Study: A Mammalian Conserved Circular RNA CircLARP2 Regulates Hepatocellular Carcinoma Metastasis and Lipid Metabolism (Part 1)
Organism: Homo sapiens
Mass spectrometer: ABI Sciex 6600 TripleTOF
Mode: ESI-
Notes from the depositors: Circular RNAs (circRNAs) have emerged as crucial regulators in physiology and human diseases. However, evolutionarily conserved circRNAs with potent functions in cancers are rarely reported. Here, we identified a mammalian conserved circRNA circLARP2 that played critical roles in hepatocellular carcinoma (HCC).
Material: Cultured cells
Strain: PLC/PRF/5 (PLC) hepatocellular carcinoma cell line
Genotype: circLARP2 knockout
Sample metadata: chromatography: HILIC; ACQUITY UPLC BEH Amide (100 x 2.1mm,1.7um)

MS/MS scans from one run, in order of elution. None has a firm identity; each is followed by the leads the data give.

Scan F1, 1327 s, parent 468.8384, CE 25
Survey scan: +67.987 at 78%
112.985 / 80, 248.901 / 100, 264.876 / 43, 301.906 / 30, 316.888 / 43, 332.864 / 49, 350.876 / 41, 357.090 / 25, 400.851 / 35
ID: Likely inorganic or metal-containing ion.

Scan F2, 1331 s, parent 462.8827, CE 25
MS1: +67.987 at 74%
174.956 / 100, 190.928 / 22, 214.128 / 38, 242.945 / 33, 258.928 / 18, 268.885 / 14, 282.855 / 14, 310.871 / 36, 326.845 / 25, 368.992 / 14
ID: Likely inorganic or metal-containing ion.

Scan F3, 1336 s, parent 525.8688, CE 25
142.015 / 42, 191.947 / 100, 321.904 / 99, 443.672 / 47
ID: Likely inorganic or metal-containing ion.

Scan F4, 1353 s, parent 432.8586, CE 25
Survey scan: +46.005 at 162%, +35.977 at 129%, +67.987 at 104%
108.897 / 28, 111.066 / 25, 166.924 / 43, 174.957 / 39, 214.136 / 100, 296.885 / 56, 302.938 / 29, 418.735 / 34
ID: Likely inorganic or metal-containing ion.

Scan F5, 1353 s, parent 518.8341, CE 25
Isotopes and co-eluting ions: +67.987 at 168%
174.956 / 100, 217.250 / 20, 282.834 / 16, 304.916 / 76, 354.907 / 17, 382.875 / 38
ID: Likely inorganic or metal-containing ion.

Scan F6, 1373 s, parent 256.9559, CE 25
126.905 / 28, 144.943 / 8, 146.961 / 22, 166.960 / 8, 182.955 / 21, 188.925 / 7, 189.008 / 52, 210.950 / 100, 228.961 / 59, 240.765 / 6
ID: Likely inorganic or metal-containing ion.

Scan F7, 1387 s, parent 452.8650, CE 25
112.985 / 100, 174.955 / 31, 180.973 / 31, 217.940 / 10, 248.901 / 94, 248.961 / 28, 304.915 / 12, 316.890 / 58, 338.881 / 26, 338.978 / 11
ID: Likely inorganic or metal-containing ion. The spectrum may be mixed.

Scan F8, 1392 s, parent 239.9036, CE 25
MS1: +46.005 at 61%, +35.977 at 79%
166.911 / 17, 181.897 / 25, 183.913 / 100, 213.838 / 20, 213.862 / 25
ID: Likely inorganic or metal-containing ion.

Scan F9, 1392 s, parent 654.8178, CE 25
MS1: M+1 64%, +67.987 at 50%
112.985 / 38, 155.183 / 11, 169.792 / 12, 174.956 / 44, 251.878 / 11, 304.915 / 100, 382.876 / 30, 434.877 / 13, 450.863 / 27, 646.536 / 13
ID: Likely inorganic or metal-containing ion.

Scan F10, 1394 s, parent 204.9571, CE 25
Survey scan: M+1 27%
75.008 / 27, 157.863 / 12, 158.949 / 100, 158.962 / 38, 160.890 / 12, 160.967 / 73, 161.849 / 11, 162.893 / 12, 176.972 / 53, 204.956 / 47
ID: Likely inorganic or metal-containing ion.

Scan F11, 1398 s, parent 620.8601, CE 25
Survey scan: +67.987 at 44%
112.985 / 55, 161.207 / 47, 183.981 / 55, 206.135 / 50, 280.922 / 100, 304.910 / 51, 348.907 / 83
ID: Likely inorganic or metal-containing ion.

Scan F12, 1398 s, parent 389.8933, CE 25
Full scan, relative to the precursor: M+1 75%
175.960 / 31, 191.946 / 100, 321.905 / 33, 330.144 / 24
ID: Likely inorganic or metal-containing ion.

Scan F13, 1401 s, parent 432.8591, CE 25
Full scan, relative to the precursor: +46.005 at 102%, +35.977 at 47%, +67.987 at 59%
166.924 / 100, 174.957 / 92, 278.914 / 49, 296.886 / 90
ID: Likely inorganic or metal-containing ion.

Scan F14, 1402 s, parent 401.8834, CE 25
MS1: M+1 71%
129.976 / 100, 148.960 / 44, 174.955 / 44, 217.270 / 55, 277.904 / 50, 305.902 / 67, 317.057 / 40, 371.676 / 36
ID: Likely inorganic or metal-containing ion.

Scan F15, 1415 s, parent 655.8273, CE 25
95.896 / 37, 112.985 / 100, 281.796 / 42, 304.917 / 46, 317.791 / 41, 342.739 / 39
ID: Likely inorganic or metal-containing ion.

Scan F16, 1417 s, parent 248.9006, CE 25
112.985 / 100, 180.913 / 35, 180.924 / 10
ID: Likely inorganic or metal-containing ion. The spectrum may be mixed.

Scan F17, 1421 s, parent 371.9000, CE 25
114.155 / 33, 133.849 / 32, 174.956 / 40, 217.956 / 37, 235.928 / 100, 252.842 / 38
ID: Likely inorganic or metal-containing ion.

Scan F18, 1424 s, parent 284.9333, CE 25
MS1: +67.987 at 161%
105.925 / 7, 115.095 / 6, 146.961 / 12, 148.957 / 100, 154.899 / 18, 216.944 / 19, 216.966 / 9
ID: Likely inorganic or metal-containing ion.

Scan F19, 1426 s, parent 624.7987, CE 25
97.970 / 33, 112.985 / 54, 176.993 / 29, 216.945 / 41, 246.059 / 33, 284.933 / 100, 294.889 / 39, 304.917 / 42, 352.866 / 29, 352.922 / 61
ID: Likely inorganic or metal-containing ion. The spectrum may be mixed.

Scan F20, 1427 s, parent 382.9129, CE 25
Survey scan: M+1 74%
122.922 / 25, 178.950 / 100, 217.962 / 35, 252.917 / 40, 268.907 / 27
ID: Likely inorganic or metal-containing ion.
